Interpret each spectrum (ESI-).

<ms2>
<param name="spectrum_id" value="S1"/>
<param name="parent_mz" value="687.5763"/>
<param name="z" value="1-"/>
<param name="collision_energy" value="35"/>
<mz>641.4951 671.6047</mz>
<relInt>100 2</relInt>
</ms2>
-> Likely inorganic or metal-containing ion. This scan alone may not settle the call. (p = 0.78). RT = 3312 s

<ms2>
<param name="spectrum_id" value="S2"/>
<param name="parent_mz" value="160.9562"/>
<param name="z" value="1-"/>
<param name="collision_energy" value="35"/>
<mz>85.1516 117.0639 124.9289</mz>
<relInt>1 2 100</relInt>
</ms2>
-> The ion is C6H3Cl2O-. May be an in-source fragment. Some main peaks are unassigned, so the spectrum may be mixed. RT = 3312 s

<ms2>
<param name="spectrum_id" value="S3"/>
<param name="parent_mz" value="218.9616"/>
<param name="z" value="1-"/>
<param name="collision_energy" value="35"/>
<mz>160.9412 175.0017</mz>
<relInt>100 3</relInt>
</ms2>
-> The ion is C8H5Cl2O3-. This scan alone may not settle the call. Some main peaks are unassigned, so the spectrum may be mixed. RT = 3317 s

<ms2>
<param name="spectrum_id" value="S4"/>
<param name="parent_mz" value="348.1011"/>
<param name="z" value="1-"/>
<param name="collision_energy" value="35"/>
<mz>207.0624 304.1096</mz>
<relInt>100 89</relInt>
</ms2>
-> [M-H]- of C16H19N3O4S; probably Ampicillin, CC1(C)SC2C(NC(=O)C(N)c3ccccc3)C(=O)N2C1C(=O)O or a near isomer. Some main peaks are unassigned, so the spectrum may be mixed. RT = 3311 s

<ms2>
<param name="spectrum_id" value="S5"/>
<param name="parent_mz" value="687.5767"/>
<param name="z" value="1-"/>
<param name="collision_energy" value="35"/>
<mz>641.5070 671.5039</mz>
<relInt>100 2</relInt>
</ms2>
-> Likely inorganic or metal-containing ion. This scan alone may not settle the call. (p = 0.78). RT = 3320 s

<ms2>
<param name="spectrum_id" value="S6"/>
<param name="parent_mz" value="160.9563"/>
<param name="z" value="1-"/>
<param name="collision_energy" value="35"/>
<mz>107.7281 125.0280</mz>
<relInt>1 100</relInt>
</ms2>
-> Ion formula probably C6H3Cl2O-. May be an in-source fragment. Some main peaks are unassigned, so the spectrum may be mixed. RT = 3316 s

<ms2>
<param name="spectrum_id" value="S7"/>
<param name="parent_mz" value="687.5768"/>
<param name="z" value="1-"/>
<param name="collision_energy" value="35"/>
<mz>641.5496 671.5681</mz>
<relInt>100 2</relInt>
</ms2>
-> Likely inorganic or metal-containing ion. This scan alone may not settle the call. (p = 0.78). RT = 3314 s

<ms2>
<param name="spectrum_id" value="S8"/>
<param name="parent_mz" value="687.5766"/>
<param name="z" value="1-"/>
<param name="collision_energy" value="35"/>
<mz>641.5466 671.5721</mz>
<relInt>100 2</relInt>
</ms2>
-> Likely inorganic or metal-containing ion. This scan alone may not settle the call. (p = 0.78). RT = 3316 s

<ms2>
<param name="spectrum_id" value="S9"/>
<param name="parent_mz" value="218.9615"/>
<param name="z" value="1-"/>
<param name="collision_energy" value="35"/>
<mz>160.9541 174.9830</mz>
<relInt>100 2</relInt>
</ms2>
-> Tentatively 2,4-Dichlorophenoxyacetic acid, O=C(O)COc1ccc(Cl)cc1Cl (C8H6Cl2O3, [M-H]-). Some main peaks are unassigned, so the spectrum may be mixed. RT = 3306 s

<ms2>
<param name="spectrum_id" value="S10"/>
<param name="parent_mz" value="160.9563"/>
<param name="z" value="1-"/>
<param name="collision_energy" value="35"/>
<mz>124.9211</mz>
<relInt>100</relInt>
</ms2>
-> Ion formula probably C6H3Cl2O-. May be an in-source fragment. Some main peaks are unassigned, so the spectrum may be mixed. RT = 3320 s

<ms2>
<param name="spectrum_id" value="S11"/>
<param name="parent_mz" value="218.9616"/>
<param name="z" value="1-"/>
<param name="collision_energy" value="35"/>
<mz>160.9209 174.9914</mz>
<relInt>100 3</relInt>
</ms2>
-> Ion formula probably C8H5Cl2O3-. This scan alone may not settle the call. Some main peaks are unassigned, so the spectrum may be mixed. RT = 3313 s

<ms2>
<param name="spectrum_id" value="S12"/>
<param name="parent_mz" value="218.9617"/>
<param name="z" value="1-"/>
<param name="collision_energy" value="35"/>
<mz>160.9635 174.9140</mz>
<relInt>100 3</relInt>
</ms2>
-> The ion is C8H5Cl2O3-. This scan alone may not settle the call. Some main peaks are unassigned, so the spectrum may be mixed. RT = 3315 s

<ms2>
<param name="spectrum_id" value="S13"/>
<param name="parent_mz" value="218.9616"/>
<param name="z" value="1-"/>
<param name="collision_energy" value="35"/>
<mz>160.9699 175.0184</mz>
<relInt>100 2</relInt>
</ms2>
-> Ion formula probably C8H5Cl2O3-. Some main peaks are unassigned, so the spectrum may be mixed. RT = 3304 s

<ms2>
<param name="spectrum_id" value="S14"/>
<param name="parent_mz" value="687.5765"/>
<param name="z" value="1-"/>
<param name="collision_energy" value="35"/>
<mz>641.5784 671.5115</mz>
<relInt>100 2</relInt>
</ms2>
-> Likely inorganic or metal-containing ion. This scan alone may not settle the call. (p = 0.78). RT = 3321 s

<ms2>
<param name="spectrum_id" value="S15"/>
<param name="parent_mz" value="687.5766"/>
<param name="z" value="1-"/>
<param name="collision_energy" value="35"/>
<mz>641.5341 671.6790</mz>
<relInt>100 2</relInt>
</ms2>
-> Likely inorganic or metal-containing ion. This scan alone may not settle the call. (p = 0.78). RT = 3305 s

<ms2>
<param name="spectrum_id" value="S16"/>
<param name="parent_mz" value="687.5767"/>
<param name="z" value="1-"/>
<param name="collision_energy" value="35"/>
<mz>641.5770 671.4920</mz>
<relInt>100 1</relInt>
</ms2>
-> Likely inorganic or metal-containing ion. This scan alone may not settle the call. (p = 0.78). RT = 3306 s

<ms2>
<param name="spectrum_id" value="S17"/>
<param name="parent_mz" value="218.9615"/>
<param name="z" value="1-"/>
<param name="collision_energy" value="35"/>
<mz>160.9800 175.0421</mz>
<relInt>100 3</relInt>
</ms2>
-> Ion formula probably C8H5Cl2O3-. Some main peaks are unassigned, so the spectrum may be mixed. RT = 3312 s

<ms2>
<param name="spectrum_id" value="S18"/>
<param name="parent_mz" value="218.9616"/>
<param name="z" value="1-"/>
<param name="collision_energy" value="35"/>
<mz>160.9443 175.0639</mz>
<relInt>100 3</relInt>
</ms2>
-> Ion formula probably C8H5Cl2O3-. This scan alone may not settle the call. Some main peaks are unassigned, so the spectrum may be mixed. RT = 3319 s

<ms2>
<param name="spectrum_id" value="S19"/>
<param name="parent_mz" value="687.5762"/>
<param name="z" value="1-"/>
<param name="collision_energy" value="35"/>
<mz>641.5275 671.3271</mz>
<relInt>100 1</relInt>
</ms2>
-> Likely inorganic or metal-containing ion. This scan alone may not settle the call. (p = 0.78). RT = 3310 s

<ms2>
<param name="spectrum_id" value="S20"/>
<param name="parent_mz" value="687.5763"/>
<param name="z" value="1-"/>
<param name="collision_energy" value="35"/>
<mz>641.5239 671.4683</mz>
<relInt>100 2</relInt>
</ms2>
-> Likely inorganic or metal-containing ion. This scan alone may not settle the call. (p = 0.78). RT = 3308 s

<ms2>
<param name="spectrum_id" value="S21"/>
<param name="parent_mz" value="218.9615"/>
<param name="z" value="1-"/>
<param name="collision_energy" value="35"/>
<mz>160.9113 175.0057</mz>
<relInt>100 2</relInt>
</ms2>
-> Ion formula probably C8H5Cl2O3-. This scan alone may not settle the call. Some main peaks are unassigned, so the spectrum may be mixed. RT = 3310 s

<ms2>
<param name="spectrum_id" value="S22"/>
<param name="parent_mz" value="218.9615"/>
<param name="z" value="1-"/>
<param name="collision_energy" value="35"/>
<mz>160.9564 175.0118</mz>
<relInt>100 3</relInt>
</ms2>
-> Tentatively 2,4-Dichlorophenoxyacetic acid, O=C(O)COc1ccc(Cl)cc1Cl or a related isomer (C8H6Cl2O3, [M-H]-). Likely class: Benzene and substituted derivatives. (p = 0.66). RT = 3308 s.
Assigned peaks: 160.9564 C6H3Cl2O- loss of C2H2O2
Structure candidates for C8H6Cl2O3 [M-H]-, most likely first: 0.35 2,4-Dichlorophenoxyacetic acid, O=C(O)COc1ccc(Cl)cc1Cl; 0.65 something else

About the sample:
Listed for the study as a whole: Jatropha curcas, blank sample
Instrument: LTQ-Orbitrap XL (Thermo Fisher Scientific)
Sample: tissue: fruit; dev stage: stage 3; organism: Jatropha curcas; isolate: KDRI2022_SE15_JC0003
Study: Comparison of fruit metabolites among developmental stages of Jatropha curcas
